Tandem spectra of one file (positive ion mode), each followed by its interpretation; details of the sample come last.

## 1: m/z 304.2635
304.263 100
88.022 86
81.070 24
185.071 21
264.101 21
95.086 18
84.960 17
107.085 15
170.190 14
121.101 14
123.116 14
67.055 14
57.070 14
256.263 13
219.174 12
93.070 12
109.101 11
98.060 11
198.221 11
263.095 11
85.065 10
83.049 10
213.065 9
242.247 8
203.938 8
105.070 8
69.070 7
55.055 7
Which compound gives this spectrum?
Tentative composition C20H34NO+. Eluted at 43.2 min.
Peak formulas, by exact mass: m/z 55.055 C4H7+; m/z 57.070 C4H9+; m/z 67.055 C5H7+; m/z 69.070 C5H9+; m/z 81.070 C6H9+; m/z 83.049 C5H7O+; m/z 85.065 C5H9O+; m/z 93.070 C7H9+; m/z 95.086 C7H11+; m/z 98.060 C5H8NO+; m/z 105.070 C8H9+; m/z 107.085 C8H11+; m/z 109.101 C8H13+; m/z 121.101 C9H13+; m/z 123.116 C9H15+; m/z 170.190 C11H24N+; m/z 198.221 C13H28N+; m/z 219.174 C15H23O+; m/z 304.263 C20H34NO+ precursor

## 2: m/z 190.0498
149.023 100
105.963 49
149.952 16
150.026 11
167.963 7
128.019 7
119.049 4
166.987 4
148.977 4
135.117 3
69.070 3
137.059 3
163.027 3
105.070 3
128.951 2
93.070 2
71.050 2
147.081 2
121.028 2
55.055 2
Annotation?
Tentative composition C10H8NO3+. Eluted at 43.2 min.
Peak formulas, by exact mass: m/z 119.049 C8H7O+; m/z 149.023 C8H5O3+

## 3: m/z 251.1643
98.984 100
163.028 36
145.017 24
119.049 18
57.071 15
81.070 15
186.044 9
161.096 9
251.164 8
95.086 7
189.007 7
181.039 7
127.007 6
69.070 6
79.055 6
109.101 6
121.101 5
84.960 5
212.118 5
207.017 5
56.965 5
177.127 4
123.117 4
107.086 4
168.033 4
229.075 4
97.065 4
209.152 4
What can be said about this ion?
Low-mass fragments fit 121.101 C9H13+, 109.101 C8H13+, 95.086 C7H11+, 81.070 C6H9+, 79.055 C6H7+, 69.070 C5H9+. Eluted at 43.1 min.

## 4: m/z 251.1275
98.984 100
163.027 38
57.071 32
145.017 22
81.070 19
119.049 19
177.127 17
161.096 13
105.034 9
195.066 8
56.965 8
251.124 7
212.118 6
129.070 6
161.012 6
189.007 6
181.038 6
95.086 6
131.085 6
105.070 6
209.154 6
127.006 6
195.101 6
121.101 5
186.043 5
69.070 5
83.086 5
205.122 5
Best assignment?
Tentative composition C14H19O4+. Much of the strong signal is not assigned to this ion. Eluted at 43.2 min.

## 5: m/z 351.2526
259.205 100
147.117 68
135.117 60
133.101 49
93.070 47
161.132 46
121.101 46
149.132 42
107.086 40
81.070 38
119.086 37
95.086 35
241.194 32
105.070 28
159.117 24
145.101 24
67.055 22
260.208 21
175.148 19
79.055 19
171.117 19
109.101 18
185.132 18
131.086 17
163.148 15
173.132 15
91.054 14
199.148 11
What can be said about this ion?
Ion C21H35O4+, likely [M+H]+ of C21H34O4; structure open. Eluted at 43.2 min.
Peak formulas, by exact mass: m/z 67.055 C5H7+; m/z 79.055 C6H7+; m/z 81.070 C6H9+; m/z 91.054 C7H7+; m/z 93.070 C7H9+; m/z 95.086 C7H11+; m/z 105.070 C8H9+; m/z 107.086 C8H11+; m/z 109.101 C8H13+; m/z 119.086 C9H11+; m/z 121.101 C9H13+; m/z 131.086 C10H11+; m/z 133.101 C10H13+; m/z 135.117 C10H15+; m/z 145.101 C11H13+; m/z 147.117 C11H15+; m/z 149.132 C11H17+; m/z 159.117 C12H15+; m/z 161.132 C12H17+; m/z 163.148 C12H19+; m/z 171.117 C13H15+; m/z 173.132 C13H17+; m/z 175.148 C13H19+; m/z 185.132 C14H17+; m/z 241.194 C18H25+; m/z 259.205 C18H27O+

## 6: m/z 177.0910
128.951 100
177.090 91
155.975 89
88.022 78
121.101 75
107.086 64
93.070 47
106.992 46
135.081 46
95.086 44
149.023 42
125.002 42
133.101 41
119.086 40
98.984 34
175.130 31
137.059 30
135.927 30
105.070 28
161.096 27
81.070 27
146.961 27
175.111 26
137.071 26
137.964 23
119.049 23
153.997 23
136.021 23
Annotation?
Tentative composition C11H13O2+. Eluted at 43.1 min.

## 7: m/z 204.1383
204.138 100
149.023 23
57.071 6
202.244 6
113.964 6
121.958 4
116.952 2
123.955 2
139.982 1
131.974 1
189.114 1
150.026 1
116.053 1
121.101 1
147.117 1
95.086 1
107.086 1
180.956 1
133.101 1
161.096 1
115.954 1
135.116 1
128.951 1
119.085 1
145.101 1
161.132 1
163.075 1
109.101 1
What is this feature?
Tentative composition C13H18NO+. Eluted at 43.1 min.

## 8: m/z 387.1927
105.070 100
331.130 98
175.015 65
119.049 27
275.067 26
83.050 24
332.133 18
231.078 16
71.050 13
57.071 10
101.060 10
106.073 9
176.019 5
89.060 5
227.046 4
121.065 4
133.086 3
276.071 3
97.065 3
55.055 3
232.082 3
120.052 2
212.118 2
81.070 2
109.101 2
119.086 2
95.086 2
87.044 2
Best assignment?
Tentative composition C21H27N2O5+. A better scan would help confirm this. Eluted at 43.1 min.
Peak formulas, by exact mass: m/z 57.071 C4H9+; m/z 71.050 C4H7O+; m/z 83.050 C5H7O+; m/z 101.060 C5H9O2+; m/z 105.070 C8H9+; m/z 119.049 C8H7O+; m/z 121.065 C8H9O+; m/z 275.067 C13H11N2O5+; m/z 331.130 C17H19N2O5+

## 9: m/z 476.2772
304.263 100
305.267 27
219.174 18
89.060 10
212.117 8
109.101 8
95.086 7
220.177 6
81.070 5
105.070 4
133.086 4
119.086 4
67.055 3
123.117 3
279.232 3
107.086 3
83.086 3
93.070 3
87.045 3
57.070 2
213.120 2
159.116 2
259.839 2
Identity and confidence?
Tentatively GP-NAE 18:3, CCC=CCC=CCC=CCCCCCCCC(=O)NCCOP(=O)(O)OCC(O)CO or a related isomer (C23H42NO7P, [M+H]+). Likely class: Glycerophospholipids. Eluted at 43.2 min.
Peak formulas, by exact mass: m/z 81.070 C6H9+; m/z 89.060 C4H9O2+; m/z 95.086 C7H11+; m/z 105.070 C8H9+; m/z 109.101 C8H13+; m/z 219.174 C15H23O+; m/z 304.263 C20H34NO+
Ranked candidates for C23H42NO7P [M+H]+: 0.66 GP-NAE 18:3, CCC=CCC=CCC=CCCCCCCCC(=O)NCCOP(=O)(O)OCC(O)CO; 0.34 something else

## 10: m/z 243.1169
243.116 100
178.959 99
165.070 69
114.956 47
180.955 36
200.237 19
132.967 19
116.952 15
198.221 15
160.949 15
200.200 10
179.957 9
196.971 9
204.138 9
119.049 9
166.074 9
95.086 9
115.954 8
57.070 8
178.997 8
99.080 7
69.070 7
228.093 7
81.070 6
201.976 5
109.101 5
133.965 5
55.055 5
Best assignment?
Tentative composition C19H15+. This spectrum alone may not be enough to confirm it. Much of the strong signal is not assigned to this ion. Eluted at 43.1 min.

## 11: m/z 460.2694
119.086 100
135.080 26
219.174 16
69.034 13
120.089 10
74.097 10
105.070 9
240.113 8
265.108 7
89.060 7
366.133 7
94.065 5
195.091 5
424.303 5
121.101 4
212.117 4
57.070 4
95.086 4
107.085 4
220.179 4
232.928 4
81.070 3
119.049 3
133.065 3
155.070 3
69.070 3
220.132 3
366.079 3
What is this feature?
Low-mass fragments fit 135.080 C9H11O+, 119.086 C9H11+, 105.070 C8H9+, 94.065 C6H8N+, 89.060 C4H9O2+, 74.097 C4H12N+, 69.034 C4H5O+. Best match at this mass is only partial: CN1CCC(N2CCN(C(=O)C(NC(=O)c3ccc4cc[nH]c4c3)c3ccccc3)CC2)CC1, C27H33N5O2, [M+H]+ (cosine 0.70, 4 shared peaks). Eluted at 43.1 min.

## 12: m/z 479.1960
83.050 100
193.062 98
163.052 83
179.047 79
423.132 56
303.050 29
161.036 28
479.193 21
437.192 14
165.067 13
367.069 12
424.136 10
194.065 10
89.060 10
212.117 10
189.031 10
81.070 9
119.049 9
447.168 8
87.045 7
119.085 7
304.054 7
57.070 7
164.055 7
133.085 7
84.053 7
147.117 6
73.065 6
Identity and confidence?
Low-mass fragments fit 147.117 C11H15+, 119.085 C9H11+, 119.049 C8H7O+, 89.060 C4H9O2+, 83.050 C5H7O+, 81.070 C6H9+, 73.065 C4H9O+. Eluted at 43.1 min.

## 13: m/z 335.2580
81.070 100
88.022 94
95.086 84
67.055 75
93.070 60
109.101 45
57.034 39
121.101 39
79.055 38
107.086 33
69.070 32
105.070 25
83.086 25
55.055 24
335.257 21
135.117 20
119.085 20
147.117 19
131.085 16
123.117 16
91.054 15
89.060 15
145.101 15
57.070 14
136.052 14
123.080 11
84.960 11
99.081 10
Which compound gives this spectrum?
Tentatively the lipid MG 18:3 (C21H36O4, [M+H-H2O]+). Eluted at 43.1 min.
Peak formulas, by exact mass: m/z 55.055 C4H7+; m/z 57.034 C3H5O+; m/z 57.070 C4H9+; m/z 67.055 C5H7+; m/z 69.070 C5H9+; m/z 79.055 C6H7+; m/z 81.070 C6H9+; m/z 83.086 C6H11+; m/z 91.054 C7H7+; m/z 93.070 C7H9+; m/z 95.086 C7H11+; m/z 99.081 C6H11O+; m/z 105.070 C8H9+; m/z 107.086 C8H11+; m/z 109.101 C8H13+; m/z 119.085 C9H11+; m/z 121.101 C9H13+; m/z 123.080 C8H11O+; m/z 123.117 C9H15+; m/z 131.085 C10H11+; m/z 135.117 C10H15+; m/z 136.052 C8H8O2+•; m/z 145.101 C11H13+; m/z 147.117 C11H15+; m/z 335.257 C21H35O3+ precursor

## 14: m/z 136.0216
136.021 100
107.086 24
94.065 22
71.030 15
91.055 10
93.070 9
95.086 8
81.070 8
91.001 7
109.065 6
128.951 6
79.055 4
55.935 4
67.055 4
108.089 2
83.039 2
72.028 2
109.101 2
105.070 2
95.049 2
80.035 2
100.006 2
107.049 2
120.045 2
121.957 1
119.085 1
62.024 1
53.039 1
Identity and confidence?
Tentative composition C7H6NS+. This spectrum alone may not be enough to confirm it. Eluted at 43.1 min.

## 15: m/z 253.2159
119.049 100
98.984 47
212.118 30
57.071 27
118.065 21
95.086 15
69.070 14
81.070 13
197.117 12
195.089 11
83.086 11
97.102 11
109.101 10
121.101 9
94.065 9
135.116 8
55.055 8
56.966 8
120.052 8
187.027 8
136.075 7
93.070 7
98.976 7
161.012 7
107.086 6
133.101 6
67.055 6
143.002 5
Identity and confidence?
Ion C16H29O2+, likely [M+H]+ of C16H28O2; structure open. Eluted at 43.2 min.

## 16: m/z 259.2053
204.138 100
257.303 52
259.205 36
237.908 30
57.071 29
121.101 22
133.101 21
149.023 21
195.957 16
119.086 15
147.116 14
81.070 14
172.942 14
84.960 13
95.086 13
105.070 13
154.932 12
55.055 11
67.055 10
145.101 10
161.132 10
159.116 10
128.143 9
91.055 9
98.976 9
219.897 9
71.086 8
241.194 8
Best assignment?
Ion formula C18H27O+; adduct and structure open. Much of the strong signal is not assigned to this ion. Eluted at 43.2 min.

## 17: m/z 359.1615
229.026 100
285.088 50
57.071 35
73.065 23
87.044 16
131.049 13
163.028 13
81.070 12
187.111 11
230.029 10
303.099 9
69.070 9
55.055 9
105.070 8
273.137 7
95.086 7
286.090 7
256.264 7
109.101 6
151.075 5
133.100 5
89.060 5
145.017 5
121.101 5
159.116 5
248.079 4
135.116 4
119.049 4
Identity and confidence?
Low-mass fragments fit 131.049 C9H7O+, 109.101 C8H13+, 105.070 C8H9+, 95.086 C7H11+, 89.060 C4H9O2+, 87.044 C4H7O2+, 81.070 C6H9+, 73.065 C4H9O+, 69.070 C5H9+, 55.055 C4H7+. Eluted at 43.2 min.

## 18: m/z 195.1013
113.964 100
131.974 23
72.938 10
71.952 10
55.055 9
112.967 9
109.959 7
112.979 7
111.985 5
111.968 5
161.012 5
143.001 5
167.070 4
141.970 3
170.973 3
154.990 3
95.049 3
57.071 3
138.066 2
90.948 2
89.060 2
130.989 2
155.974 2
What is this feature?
Tentative composition C11H15O3+. This spectrum alone may not be enough to confirm it. Much of the strong signal is not assigned to this ion. Eluted at 43.2 min.

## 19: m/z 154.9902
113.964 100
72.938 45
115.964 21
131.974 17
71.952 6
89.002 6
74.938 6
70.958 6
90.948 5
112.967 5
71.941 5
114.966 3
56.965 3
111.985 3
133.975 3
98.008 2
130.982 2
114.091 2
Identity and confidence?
Likely inorganic or metal-containing ion. Eluted at 43.2 min.

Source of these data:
Organism or sample type: Nelumbo nucifera
Acquired on: Q Exactive
Study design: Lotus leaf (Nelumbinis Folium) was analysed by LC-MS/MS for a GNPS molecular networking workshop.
Sample metadata: material: leaf; method: Q Exactive
Study: Workshop molecular network
Tags: Lotus leaf (Nelumbinis Folium), GNPS
